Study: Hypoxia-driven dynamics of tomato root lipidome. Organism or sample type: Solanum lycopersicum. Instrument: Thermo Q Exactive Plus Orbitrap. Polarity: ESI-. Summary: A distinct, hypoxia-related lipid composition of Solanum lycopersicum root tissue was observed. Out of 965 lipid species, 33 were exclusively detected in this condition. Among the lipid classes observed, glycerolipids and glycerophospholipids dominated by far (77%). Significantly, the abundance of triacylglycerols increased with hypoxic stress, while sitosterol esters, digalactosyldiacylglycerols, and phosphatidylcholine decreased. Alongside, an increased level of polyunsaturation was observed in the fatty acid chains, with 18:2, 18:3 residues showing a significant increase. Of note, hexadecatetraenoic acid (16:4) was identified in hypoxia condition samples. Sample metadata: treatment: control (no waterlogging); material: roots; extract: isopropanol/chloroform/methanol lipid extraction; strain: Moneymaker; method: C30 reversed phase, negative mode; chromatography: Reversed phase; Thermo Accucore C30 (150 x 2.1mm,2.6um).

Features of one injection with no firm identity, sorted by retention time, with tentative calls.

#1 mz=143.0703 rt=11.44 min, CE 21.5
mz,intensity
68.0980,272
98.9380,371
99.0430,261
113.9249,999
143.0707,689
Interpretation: Likely inorganic or metal-containing ion. This scan alone may not settle the call. (p = 0.78) The spectrum may be mixed.

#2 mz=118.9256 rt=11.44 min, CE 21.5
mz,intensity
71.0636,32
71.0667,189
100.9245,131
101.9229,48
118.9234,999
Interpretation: Likely inorganic or metal-containing ion. This scan alone may not settle the call. (p = 0.78) The spectrum may be mixed.

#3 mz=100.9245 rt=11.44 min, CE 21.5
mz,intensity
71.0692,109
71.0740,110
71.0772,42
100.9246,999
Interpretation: Likely inorganic or metal-containing ion. This scan alone may not settle the call. (p = 0.78) The spectrum may be mixed.
